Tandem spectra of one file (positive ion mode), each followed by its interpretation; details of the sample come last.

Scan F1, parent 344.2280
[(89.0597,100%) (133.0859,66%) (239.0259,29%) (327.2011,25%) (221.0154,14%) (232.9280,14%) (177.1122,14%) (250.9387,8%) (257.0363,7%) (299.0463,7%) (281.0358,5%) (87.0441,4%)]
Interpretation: [M+NH4]+ of C14H30O8, probably heptaethylene glycol, OCCOCCOCCOCCOCCOCCOCCO. A better scan would help confirm this. Elutes at 149 s.
Peaks: 87.0441 C4H7O2+; 89.0597 C4H9O2+ from *CCOCCO; 177.1122 C8H17O4+ from *CCOCCOCCOCCO; 327.2011 C14H31O8+ (NH3 lost)
Candidates for C14H30O8 [M+NH4]+, with the chance of each: 0.85 heptaethylene glycol, OCCOCCOCCOCCOCCOCCOCCO; 0.15 none of these

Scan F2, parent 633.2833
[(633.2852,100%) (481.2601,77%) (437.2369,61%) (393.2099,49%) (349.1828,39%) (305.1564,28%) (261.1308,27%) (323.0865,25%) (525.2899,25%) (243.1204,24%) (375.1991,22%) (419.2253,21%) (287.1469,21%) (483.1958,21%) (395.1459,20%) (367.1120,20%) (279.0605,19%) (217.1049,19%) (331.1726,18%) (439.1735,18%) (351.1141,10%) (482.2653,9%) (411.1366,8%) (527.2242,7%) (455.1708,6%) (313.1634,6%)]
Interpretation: Best ion formula, uncertain: C27H42N6NaO10+. This ion alone may not settle the call. Elutes at 150 s.
Peaks: 351.1141 C11H19N4O9+; 633.2852 precursor

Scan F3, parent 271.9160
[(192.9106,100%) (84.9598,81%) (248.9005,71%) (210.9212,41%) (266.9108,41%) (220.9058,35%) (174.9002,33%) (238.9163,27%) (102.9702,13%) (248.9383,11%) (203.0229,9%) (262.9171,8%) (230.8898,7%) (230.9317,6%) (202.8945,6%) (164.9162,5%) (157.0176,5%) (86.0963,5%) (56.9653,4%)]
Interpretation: Likely inorganic or metal-containing ion. Elutes at 150 s.

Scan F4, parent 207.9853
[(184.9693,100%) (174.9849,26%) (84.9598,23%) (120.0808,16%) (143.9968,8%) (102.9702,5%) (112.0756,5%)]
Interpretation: Likely inorganic or metal-containing ion. Elutes at 150 s.

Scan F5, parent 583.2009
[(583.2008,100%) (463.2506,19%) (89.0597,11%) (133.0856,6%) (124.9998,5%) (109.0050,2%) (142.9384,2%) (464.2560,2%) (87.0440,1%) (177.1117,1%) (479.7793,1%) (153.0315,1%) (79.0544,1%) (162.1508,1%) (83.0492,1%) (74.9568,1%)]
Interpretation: Best ion formula, uncertain: C23H36KN4O11+. This ion alone may not settle the call. Elutes at 150 s.
Peaks: 79.0544 C6H7+; 83.0492 C5H7O+; 87.0440 C4H7O2+; 89.0597 C4H9O2+; 109.0050 C4H6KO+; 124.9998 C4H6KO2+; 142.9384 C2KO5+; 153.0315 C6H10KO2+; 177.1117 C8H17O4+; 583.2008 precursor

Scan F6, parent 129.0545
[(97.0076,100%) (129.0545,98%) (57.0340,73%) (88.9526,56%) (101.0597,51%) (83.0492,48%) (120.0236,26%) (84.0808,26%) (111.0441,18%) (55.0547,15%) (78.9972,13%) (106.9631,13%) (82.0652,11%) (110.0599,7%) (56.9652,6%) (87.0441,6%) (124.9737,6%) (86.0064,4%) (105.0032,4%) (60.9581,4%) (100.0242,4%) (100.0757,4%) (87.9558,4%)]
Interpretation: Neutral losses: H2O to 111.0441, CO to 101.0597, CH2O2 to 83.0492, C2H2O3 to 55.0547. Small ions: 111.0441 C6H7O2+, 101.0597 C5H9O2+, 87.0441 C4H7O2+, 83.0492 C5H7O+, 57.0340 C3H5O+, 55.0547 C4H7+. Formula: undetermined. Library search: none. Elutes at 151 s.

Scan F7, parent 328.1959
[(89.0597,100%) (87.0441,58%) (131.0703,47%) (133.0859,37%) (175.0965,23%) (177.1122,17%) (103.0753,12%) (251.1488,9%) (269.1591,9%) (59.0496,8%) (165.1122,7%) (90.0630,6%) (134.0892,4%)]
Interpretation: [M+NH4]+ of C13H26O8; best candidate, uncertain: O=COCCOCCOCCOCCOCCOCCO. A better scan would help confirm this. Elutes at 151 s.
Peaks: 59.0496 C3H7O+; 87.0441 C4H7O2+; 89.0597 C4H9O2+; 103.0753 C5H11O2+; 131.0703 C6H11O3+ (C7H19NO5 lost); 165.1122 C7H17O4+ (C6H13NO4 lost); 175.0965 C8H15O4+ (C5H15NO4 lost); 177.1122 C8H17O4+ (C5H13NO4 lost); 251.1488 C11H23O6+ (C2H7NO2 lost); 269.1591 C11H25O7+ (C2H5NO lost)
Candidates for C13H26O8 [M+NH4]+, with the chance of each: 0.59 O=COCCOCCOCCOCCOCCOCCO; 0.41 none of these

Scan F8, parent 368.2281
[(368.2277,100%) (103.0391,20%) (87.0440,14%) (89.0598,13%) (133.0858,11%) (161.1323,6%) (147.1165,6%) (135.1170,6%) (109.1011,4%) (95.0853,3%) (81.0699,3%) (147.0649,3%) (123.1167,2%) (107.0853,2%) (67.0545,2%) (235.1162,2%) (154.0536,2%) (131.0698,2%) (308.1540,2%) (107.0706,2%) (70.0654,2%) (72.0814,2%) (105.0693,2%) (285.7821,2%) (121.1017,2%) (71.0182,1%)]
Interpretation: Best ion formula, uncertain: C17H30N5O4+. A better scan would help confirm this. Elutes at 152 s.
Peaks: 67.0545 C5H7+; 70.0654 C4H8N+; 72.0814 C4H10N+; 81.0699 C6H9+; 87.0440 C4H7O2+; 95.0853 C7H11+; 103.0391 C4H7O3+; 105.0693 C8H9+; 107.0706 C4H11O3+; 107.0853 C8H11+; 109.1011 C8H13+; 121.1017 C9H13+; 123.1167 C9H15+; 131.0698 C6H11O3+; 135.1170 C10H15+; 147.0649 C6H11O4+; 147.1165 C11H15+; 161.1323 C12H17+; 368.2277 precursor
Candidates for C17H29N5O4 [M+H]+, with the chance of each: 0.07 CCC(C)C(NC(=O)C(N)Cc1cnc[nH]1)C(=O)NC(C(=O)O)C(C)C; 0.05 CC(C)CC(N)C(=O)NC(Cc1cnc[nH]1)C(=O)NC(C(=O)O)C(C)C; 0.88 none of these

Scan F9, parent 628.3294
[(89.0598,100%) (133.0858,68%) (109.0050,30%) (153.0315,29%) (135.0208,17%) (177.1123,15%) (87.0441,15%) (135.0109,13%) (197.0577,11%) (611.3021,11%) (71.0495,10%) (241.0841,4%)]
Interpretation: Likely formula C27H45N7O10 ([M+H]+, ion C27H46N7O10+). A better scan would help confirm this. Elutes at 152 s.
Peaks: 71.0495 C4H7O+; 87.0441 C4H7O2+; 89.0598 C4H9O2+; 177.1123 C8H17O4+; 197.0577 C9H5N6+; 241.0841 C11H9N6O+; 611.3021 C27H43N6O10+ (NH3 lost)

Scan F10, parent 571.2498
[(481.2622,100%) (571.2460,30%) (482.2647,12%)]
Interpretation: Ranked ion formulas (unconfirmed): C24H44O13P+ (score 0.11, explains 86%). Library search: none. Elutes at 152 s.

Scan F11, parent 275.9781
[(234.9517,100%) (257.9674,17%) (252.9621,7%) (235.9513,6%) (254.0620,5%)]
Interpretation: Likely inorganic or metal-containing ion. Elutes at 153 s.

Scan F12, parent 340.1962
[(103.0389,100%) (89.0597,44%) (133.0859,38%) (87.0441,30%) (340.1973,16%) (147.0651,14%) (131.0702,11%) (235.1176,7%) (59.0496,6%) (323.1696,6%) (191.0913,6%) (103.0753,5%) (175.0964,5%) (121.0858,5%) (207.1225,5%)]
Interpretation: [M+NH4]+ of C14H26O8; best candidate, uncertain: 1,4,7,10,13,16,19-heptaoxacyclohenicosan-2-one, O=C1COCCOCCOCCOCCOCCOCCO1. Elutes at 153 s.
Peaks: 59.0496 C3H7O+; 87.0441 C4H7O2+; 89.0597 C4H9O2+; 103.0389 C4H7O3+; 103.0753 C5H11O2+; 121.0858 C5H13O3+; 131.0702 C6H11O3+; 147.0651 C6H11O4+ (C8H19NO4 lost); 175.0964 C8H15O4+ (C6H15NO4 lost); 191.0913 C8H15O5+ (C6H15NO3 lost); 207.1225 C9H19O5+ (C5H11NO3 lost); 235.1176 C10H19O6+ (C4H11NO2 lost); 323.1696 C14H27O8+ (NH3 lost); 340.1973 precursor
Candidates for C14H26O8 [M+NH4]+, with the chance of each: 0.64 1,4,7,10,13,16,19-heptaoxacyclohenicosan-2-one, O=C1COCCOCCOCCOCCOCCOCCO1; 0.36 none of these

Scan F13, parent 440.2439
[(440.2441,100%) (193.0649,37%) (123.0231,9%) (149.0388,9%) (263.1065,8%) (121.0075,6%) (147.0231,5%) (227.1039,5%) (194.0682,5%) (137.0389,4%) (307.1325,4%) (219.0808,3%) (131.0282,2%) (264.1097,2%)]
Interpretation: Best ion formula, uncertain: C17H39NNaO10+. This ion alone may not settle the call. Elutes at 155 s.

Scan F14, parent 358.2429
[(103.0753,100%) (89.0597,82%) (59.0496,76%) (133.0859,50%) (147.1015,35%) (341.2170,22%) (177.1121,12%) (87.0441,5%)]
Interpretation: [M+NH4]+ of C15H32O8, probably COCCOCCOCCOCCOCCOCCOCCO. Likely class: Organooxygen compounds. Elutes at 156 s.
Peaks: 59.0496 C3H7O+; 87.0441 C4H7O2+; 89.0597 C4H9O2+; 103.0753 C5H11O2+ from *CCOCCOC; 147.1015 C7H15O3+ from *CCOCCOCCOC; 177.1121 C8H17O4+ (C7H19NO4 lost); 341.2170 C15H33O8+ (NH3 lost)
Candidates for C15H32O8 [M+NH4]+, with the chance of each: 0.75 COCCOCCOCCOCCOCCOCCOCCO; 0.25 none of these

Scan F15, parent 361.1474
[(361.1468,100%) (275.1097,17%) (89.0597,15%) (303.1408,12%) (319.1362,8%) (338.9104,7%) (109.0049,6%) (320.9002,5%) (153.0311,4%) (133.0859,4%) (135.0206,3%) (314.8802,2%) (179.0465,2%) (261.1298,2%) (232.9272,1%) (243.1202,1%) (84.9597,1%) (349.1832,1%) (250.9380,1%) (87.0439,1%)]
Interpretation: Best ion formula, uncertain: C14H26NaO9+. Elutes at 159 s.
Peaks: 87.0439 C4H7O2+; 89.0597 C4H9O2+; 243.1202 C10H20NaO5+ (C4H6O4 lost); 261.1298 C10H22NaO6+ (C4H4O3 lost); 275.1097 C10H20NaO7+ (C4H6O2 lost); 303.1408 C12H24NaO7+ (C2H2O2 lost); 319.1362 C12H24NaO8+ (C2H2O lost); 361.1468 precursor
Candidates for C14H26O9 [M+Na]+, with the chance of each: 0.52 CC(=O)OCCOCCOCCOCCOCCOCC(=O)O; 0.48 none of these

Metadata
Source: Homo sapiens
Acquired on: Q Exactive
Study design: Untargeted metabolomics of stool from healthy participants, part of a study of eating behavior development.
Extract: ethanol-water (9:1)
Material: stool
Clinical group: healthy
Method: C18 RP-UHPLC, Q Exactive, positive mode
Dataset: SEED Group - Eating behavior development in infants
